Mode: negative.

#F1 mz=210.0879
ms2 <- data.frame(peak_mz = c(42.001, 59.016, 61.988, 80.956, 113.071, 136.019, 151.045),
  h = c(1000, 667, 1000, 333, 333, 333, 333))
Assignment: Best ion formula, uncertain: C9H12N3O3-. Much of the strong signal is not assigned to this ion. Retention time: 2.1 min.

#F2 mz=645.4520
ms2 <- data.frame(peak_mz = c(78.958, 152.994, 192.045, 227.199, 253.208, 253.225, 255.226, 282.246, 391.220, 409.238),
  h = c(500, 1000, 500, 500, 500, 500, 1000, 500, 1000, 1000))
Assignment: Likely the lipid PA 32:1 (C35H67O8P, [M-H]-). Retention time: 2.1 min.
Annotated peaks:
- 78.958: O3P-
- 152.994: C3H6O5P-
- 227.199: C14H27O2-
- 409.238: C19H38O7P-

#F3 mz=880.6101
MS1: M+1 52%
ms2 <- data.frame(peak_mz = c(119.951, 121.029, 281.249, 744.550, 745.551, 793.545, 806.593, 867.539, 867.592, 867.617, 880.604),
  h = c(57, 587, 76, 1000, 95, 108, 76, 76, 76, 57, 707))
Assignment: A weak lead: PC 40:5, C48H86NO8P, [M+HCOO]-. This scan alone may not settle the call. Retention time: 2.0 min.
Annotated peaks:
- 121.029: C7H5O2-
- 281.249: C18H33O2-
- 793.545: C45H78O9P-
- 880.604: C49H87NO10P- precursor

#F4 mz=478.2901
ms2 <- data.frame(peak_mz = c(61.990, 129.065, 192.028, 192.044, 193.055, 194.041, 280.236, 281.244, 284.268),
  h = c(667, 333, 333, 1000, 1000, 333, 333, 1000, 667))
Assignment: Best ion formula, uncertain: C23H45NO7P-. This scan alone may not settle the call. The spectrum may be mixed. Retention time: 2.0 min.

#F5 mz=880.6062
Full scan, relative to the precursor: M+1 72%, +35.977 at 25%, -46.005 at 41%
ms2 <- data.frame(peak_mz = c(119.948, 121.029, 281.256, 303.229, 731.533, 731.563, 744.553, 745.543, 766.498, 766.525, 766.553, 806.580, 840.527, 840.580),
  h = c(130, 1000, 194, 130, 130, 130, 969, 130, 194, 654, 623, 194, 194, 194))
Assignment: Best ion formula, uncertain: C49H87NO10P-. This scan alone may not settle the call. Retention time: 2.0 min.
Annotated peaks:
- 121.029: C7H5O2-
- 766.498: C42H73NO9P-
- 840.580: C46H83NO10P-

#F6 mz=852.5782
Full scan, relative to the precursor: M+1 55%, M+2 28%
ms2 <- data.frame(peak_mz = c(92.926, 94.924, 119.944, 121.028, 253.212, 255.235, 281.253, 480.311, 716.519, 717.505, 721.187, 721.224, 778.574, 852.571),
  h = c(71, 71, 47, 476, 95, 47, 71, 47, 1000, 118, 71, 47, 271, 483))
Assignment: A weak lead: PC 38:5, C46H82NO8P, [M+HCOO]-. Retention time: 2.1 min.
Annotated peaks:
- 480.311: C23H47NO7P-
- 778.574: C45H81NO7P-
- 852.571: C47H83NO10P- precursor

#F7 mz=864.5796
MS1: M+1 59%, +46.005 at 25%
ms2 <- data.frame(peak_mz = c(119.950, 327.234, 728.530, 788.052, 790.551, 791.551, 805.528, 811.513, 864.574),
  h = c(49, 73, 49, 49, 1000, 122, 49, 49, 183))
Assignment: Likely the lipid PC 38:6 (C46H80NO8P, [M+CH3COO]-). Retention time: 1.9 min.
Annotated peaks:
- 327.234: C22H31O2-
- 864.574: C48H83NO10P- precursor

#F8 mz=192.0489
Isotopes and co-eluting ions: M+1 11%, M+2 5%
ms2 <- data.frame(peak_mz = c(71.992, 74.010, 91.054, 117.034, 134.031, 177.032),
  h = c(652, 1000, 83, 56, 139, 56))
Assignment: The ion is C10H10NOS-. This scan alone may not settle the call. Much of the strong signal is not assigned to this ion. Retention time: 2.1 min.

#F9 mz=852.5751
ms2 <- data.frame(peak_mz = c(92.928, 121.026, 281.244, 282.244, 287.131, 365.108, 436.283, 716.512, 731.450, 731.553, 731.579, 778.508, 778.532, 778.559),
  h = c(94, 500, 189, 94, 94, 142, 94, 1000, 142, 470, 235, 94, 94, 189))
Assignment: Best ion formula, uncertain: C47H83NO10P-. Retention time: 2.1 min.

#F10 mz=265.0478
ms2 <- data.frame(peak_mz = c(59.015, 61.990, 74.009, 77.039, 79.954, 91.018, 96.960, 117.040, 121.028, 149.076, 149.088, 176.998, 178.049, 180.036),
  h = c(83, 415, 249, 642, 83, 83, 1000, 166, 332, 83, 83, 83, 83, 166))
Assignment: By mass alone: 77.039 C6H5-, 59.015 C2H3O2-. The spectrum may be mixed. Retention time: 2.1 min.

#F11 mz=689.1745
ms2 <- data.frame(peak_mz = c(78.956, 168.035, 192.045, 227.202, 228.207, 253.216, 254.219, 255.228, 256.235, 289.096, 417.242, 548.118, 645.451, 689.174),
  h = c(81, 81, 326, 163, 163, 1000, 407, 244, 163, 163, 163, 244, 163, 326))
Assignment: Unassigned. Retention time: 2.0 min.

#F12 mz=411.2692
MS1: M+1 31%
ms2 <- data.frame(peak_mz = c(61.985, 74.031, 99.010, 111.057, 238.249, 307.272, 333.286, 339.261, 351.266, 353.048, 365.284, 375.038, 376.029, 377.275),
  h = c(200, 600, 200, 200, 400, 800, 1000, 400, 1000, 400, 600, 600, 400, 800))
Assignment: Best ion formula, uncertain: C20H42O6P-. The selected precursor is its M+2 isotope peak. Retention time: 2.1 min.

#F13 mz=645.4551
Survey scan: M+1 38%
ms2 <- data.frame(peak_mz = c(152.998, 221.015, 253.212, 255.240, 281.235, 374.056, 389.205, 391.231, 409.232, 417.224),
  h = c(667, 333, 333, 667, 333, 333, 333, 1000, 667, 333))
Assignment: Best ion formula, uncertain: C35H66O8P-. Retention time: 2.0 min.

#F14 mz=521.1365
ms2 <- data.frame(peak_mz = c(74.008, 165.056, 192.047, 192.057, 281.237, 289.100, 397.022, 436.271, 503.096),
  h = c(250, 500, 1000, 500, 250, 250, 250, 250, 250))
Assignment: Ranked ion formulas (unconfirmed): C22H25N4O9S-, score 0.09. The spectrum may be mixed. Retention time: 2.1 min.

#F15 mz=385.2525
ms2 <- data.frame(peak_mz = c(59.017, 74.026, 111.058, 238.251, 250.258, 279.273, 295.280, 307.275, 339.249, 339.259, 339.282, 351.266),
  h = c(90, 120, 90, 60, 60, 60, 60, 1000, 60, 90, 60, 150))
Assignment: The ion is C20H37N2O3S-. Likely class: Carboxylic acids and derivatives. This scan alone may not settle the call. Retention time: 2.0 min.
Annotated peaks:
- 74.026: C2H4NO2-
- 307.275: C19H35N2O-
- 339.249: C19H35N2OS-
- 351.266: C20H35N2O3-

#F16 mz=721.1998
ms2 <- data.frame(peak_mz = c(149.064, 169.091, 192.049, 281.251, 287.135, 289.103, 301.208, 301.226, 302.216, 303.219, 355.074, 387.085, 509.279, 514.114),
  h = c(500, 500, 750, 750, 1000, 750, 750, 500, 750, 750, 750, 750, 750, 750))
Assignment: Best ion formula, uncertain: C30H34BrN12O5-. This scan alone may not settle the call. The spectrum may be mixed. Retention time: 2.0 min.
Possible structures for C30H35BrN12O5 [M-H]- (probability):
- Brostallicin, C=C(Br)C(=O)Nc1cc(C(=O)Nc2cc(C(=O)Nc3cc(C(=O)Nc4cc(C(=O)NCCNC(=N)N)n(C)c4)n(C)c3)n(C)c2)n(C)c1, p=0.18
- something else, p=0.82

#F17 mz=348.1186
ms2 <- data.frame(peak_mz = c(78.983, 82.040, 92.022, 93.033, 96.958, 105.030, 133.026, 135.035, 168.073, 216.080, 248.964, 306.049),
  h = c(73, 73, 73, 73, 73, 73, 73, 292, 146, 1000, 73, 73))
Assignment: Best ion formula, uncertain: C16H18N3O6-. This scan alone may not settle the call. Retention time: 2.1 min.
Annotated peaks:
- 82.040: C3H4N3-
- 105.030: C2H5N2O3-
- 133.026: C3H5N2O4-

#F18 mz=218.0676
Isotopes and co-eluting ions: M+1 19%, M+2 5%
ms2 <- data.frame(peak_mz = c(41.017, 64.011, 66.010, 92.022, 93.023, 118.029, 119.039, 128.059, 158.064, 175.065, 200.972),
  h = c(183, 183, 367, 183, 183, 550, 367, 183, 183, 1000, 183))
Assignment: Best ion formula, uncertain: C9H8N5O2-. This scan alone may not settle the call. Much of the strong signal is not assigned to this ion. Retention time: 1.9 min.

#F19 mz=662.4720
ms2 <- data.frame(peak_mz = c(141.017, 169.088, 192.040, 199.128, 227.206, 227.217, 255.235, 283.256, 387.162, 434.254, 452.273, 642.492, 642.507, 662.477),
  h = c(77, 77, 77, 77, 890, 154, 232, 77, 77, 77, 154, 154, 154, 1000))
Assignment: Best ion formula, uncertain: C35H69NO8P-. Retention time: 2.1 min.

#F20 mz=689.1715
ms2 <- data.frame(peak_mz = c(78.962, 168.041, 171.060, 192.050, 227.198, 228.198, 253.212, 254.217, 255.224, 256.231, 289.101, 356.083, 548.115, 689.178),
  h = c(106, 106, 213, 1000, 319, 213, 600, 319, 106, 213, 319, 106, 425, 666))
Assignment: Best ion formula, uncertain: C32H34N4NaO8S2-. Another ion of the same compound would help confirm this. The spectrum may be mixed. Retention time: 2.1 min.
Annotated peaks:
- 78.962: C2NaS-
- 168.041: C6H6N3O3-
- 171.060: C7H11N2OS-
- 689.178: C32H34N4NaO8S2- precursor

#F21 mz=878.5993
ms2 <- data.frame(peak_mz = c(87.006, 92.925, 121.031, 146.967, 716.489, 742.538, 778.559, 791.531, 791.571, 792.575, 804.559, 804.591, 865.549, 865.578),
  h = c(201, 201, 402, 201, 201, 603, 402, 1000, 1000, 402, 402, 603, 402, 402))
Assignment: Best ion formula, uncertain: C49H85NO10P-. This scan alone may not settle the call. Retention time: 1.9 min.

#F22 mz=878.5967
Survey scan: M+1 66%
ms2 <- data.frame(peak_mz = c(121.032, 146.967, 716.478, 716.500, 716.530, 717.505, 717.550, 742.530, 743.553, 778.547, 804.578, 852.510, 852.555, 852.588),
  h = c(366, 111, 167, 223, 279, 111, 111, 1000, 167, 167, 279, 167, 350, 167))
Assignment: Best ion formula, uncertain: C49H85NO10P-. This scan alone may not settle the call. Retention time: 2.0 min.

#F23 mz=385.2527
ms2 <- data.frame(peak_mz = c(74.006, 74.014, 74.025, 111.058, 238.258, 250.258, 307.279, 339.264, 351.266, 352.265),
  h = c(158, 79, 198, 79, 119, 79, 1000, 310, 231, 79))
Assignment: The ion is C20H37N2O3S-. This scan alone may not settle the call. Much of the strong signal is not assigned to this ion. Retention time: 2.1 min.

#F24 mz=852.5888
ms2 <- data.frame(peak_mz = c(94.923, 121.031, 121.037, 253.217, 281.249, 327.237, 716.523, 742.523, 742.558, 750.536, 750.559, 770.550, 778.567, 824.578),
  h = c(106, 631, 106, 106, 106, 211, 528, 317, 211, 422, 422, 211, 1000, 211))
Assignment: Not annotated. Retention time: 1.9 min.

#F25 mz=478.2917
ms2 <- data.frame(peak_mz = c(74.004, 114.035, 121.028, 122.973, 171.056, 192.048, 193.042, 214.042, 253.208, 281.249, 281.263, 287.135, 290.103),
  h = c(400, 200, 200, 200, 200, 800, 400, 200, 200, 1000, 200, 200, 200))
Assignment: A weak lead: LPE 18:1, C23H46NO7P, [M-H]-. This scan alone may not settle the call. Retention time: 2.1 min.
Annotated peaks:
- 121.028: C7H5O2-
- 281.249: C18H33O2-

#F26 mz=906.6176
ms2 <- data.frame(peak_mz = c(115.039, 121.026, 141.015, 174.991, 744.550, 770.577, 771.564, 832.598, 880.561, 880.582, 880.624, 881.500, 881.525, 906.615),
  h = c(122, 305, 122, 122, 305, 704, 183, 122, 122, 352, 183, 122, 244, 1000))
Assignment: Best ion formula, uncertain: C51H89NO10P-. This scan alone may not settle the call. Retention time: 2.0 min.

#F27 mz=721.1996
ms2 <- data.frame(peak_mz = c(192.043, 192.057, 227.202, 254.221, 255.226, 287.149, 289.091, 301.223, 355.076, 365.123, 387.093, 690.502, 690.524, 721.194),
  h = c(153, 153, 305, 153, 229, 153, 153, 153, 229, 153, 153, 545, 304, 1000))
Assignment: Best ion formula, uncertain: C33H37O18-. Retention time: 2.1 min.

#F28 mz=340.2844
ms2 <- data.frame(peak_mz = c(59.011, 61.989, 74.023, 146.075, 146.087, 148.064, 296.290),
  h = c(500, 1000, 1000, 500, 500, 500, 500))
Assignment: Best ion formula, uncertain: C20H38NO3-. This scan alone may not settle the call. The spectrum may be mixed. Retention time: 2.1 min.

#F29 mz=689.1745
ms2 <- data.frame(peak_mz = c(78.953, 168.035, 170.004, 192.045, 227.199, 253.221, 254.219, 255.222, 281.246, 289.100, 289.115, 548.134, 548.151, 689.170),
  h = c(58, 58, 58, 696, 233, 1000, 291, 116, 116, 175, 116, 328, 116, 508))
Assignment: Best ion formula, uncertain: C32H34N4NaO8S2-. Another ion of the same compound would help confirm this. The spectrum may be mixed. Retention time: 2.1 min.

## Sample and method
Sample origin: Homo sapiens
Instrument: ABI Sciex 6600 TripleTOF
Genotype: circLARP2 knockout
Strain: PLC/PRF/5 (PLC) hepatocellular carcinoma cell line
Material: Cultured cells
Run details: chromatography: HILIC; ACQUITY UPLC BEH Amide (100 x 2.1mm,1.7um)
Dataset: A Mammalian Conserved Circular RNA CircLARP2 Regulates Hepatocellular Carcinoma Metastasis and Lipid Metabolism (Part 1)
